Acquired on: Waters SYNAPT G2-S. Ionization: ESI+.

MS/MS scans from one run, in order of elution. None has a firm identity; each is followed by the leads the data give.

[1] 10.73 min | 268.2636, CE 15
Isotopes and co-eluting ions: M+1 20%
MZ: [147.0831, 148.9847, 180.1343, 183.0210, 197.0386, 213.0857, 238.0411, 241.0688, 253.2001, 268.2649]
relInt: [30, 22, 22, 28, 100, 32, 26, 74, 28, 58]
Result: Ion formula probably C17H34NO+. A better scan would help confirm this. Some main peaks are unassigned, so the spectrum may be mixed.

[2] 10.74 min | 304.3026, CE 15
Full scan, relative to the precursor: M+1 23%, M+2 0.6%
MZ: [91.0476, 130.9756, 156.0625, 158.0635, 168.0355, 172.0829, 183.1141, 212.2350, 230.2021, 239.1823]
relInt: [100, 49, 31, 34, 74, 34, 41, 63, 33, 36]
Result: Composition C21H38N+; not identified further. A better scan would help confirm this. Some main peaks are unassigned, so the spectrum may be mixed.

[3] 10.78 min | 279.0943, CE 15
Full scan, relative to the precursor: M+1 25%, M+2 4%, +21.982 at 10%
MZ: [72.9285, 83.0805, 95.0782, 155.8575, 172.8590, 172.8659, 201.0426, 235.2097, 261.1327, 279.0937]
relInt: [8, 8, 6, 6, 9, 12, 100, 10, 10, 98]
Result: Ion formula probably C18H16OP+. Some main peaks are unassigned, so the spectrum may be mixed.

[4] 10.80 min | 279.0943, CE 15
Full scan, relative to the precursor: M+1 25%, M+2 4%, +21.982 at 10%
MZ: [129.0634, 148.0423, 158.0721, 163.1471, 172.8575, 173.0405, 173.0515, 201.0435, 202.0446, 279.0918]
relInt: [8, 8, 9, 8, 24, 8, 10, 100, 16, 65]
ann: [null, null, null, null, null, null, null, "C12H10OP+ loss of C6H6", null, "C18H16OP+ (precursor)"]
Result: Tentatively Triphenylphosphine oxide, O=P(c1ccccc1)(c1ccccc1)c1ccccc1 (C18H15OP, [M+H]+). Likely class: Benzene and substituted derivatives. Estimated probability 0.62.
Ranked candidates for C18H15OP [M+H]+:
Triphenylphosphine oxide, O=P(c1ccccc1)(c1ccccc1)c1ccccc1 0.62
something else 0.38

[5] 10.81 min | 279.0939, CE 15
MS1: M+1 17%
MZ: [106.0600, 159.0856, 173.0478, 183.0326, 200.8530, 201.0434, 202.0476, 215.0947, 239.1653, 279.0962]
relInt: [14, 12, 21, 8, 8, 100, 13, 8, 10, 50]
ann: [null, null, null, null, null, "C12H10OP+ loss of C6H6", null, null, null, null]
Result: Tentatively Triphenylphosphine oxide, O=P(c1ccccc1)(c1ccccc1)c1ccccc1 (C18H15OP, [M+H]+). Likely class: Benzene and substituted derivatives. Estimated probability 0.62.
Ranked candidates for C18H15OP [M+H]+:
Triphenylphosphine oxide, O=P(c1ccccc1)(c1ccccc1)c1ccccc1 0.62
something else 0.38

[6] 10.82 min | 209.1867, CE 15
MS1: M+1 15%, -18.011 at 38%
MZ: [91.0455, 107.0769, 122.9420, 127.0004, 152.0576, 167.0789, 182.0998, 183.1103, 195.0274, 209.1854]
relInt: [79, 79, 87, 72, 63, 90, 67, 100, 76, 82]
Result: No confident match or formula.

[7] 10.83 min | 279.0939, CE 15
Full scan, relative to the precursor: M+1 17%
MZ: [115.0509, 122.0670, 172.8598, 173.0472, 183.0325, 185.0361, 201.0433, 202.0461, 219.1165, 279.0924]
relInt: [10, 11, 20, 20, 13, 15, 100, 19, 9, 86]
ann: [null, null, null, null, null, null, "C12H10OP+ loss of C6H6", null, null, "C18H16OP+ (precursor)"]
Result: Tentatively Triphenylphosphine oxide, O=P(c1ccccc1)(c1ccccc1)c1ccccc1 (C18H15OP, [M+H]+). Likely class: Benzene and substituted derivatives. Estimated probability 0.62.
Ranked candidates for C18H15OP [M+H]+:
Triphenylphosphine oxide, O=P(c1ccccc1)(c1ccccc1)c1ccccc1 0.62
something else 0.38

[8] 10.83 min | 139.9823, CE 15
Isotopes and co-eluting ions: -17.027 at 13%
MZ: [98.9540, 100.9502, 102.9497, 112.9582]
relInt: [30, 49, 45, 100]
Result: Reads as inorganic or metal-containing ion. A better scan would help confirm this. Estimated probability 0.78.

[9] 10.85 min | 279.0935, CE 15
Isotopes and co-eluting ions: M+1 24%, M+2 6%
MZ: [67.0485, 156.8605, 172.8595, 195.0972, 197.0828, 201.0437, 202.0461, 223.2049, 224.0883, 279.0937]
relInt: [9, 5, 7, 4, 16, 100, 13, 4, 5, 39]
ann: [null, null, null, null, null, "C12H10OP+ loss of C6H6", null, null, null, "C18H16OP+ (precursor)"]
Result: Tentatively Triphenylphosphine oxide, O=P(c1ccccc1)(c1ccccc1)c1ccccc1 (C18H15OP, [M+H]+). Likely class: Benzene and substituted derivatives. Estimated probability 0.62.
Ranked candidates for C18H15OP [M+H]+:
Triphenylphosphine oxide, O=P(c1ccccc1)(c1ccccc1)c1ccccc1 0.62
something else 0.38

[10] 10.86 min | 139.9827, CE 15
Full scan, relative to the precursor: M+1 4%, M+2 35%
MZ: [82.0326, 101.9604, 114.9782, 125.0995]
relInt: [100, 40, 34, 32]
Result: Reads as inorganic or metal-containing ion. A better scan would help confirm this. Estimated probability 0.77.

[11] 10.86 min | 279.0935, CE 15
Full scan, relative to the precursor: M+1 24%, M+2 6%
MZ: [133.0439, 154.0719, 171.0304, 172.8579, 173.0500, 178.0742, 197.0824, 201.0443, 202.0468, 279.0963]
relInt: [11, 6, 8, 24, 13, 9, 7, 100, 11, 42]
ann: [null, null, null, null, null, null, null, "C12H10OP+ loss of C6H6", null, null]
Result: Tentatively Triphenylphosphine oxide, O=P(c1ccccc1)(c1ccccc1)c1ccccc1 (C18H15OP, [M+H]+). Likely class: Benzene and substituted derivatives. Estimated probability 0.62.
Ranked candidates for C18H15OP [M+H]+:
Triphenylphosphine oxide, O=P(c1ccccc1)(c1ccccc1)c1ccccc1 0.62
2-diphenylphosphanylphenol, Oc1ccccc1P(c1ccccc1)c1ccccc1 0.04
something else 0.34

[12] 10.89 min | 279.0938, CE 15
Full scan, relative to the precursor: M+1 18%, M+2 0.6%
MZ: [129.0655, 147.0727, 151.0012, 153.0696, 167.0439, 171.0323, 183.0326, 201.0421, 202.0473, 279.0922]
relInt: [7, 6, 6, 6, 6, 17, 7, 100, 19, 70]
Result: Composition C18H16OP+; not identified further. Some main peaks are unassigned, so the spectrum may be mixed.

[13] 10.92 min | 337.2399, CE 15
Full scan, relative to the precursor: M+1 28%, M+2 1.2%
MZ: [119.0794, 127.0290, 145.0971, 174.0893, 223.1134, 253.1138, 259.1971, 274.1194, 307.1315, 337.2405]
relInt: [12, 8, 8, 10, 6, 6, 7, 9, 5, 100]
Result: Not annotated.

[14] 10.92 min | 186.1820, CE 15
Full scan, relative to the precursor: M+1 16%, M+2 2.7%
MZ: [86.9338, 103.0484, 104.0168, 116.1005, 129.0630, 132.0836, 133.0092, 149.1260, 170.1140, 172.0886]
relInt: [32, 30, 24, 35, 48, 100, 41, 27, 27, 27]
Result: Unknown.

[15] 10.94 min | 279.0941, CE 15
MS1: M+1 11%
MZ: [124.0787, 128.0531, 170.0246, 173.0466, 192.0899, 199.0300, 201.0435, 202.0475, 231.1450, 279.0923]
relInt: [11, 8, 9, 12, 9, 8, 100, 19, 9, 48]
ann: [null, null, null, null, null, "C12H8OP+ loss of C6H8", "C12H10OP+ loss of C6H6", null, null, "C18H16OP+ (precursor)"]
Result: Tentatively Triphenylphosphine oxide, O=P(c1ccccc1)(c1ccccc1)c1ccccc1 (C18H15OP, [M+H]+). Likely class: Benzene and substituted derivatives. Estimated probability 0.62.
Ranked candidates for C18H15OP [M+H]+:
Triphenylphosphine oxide, O=P(c1ccccc1)(c1ccccc1)c1ccccc1 0.62
something else 0.38
